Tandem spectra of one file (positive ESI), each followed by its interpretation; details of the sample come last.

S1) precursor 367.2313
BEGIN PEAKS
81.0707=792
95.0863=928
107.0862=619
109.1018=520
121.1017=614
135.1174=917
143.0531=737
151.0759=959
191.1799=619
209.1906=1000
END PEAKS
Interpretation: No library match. Ranked ion formulas (unconfirmed): C21H35O3S+ (100% of fragment height); C17H35O8+ (94% of fragment height). Small ions: 135.1174 C10H15+, 121.1017 C9H13+, 109.1018 C8H13+, 107.0862 C8H11+, 95.0863 C7H11+, 81.0707 C6H9+. tR 15.4 min.

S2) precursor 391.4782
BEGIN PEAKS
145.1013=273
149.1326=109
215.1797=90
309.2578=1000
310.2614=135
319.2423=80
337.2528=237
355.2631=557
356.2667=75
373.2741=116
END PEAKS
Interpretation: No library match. No confident formula. Small ions: 149.1326 C11H17+, 145.1013 C11H13+. tR 15.4 min.

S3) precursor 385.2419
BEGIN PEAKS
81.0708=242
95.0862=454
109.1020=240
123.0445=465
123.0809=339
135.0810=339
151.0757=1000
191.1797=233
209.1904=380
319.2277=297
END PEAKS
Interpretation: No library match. Ranked ion formulas (unconfirmed): C21H37O4S+ (100% of fragment height). Small ions: 109.1020 C8H13+, 95.0862 C7H11+, 81.0708 C6H9+. tR 15.4 min.

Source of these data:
Organism or sample type: Mus musculus
Acquired on: Q-Exactive
Study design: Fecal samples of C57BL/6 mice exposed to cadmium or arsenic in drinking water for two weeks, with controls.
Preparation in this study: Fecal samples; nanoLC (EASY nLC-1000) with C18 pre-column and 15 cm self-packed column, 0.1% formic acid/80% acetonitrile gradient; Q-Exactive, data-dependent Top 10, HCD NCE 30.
Sample metadata: material: feces; strain: C57BL/6; medium: drinking water; method: nanoLC Q-Exactive positive DDA; time: 2 weeks exposure
Study: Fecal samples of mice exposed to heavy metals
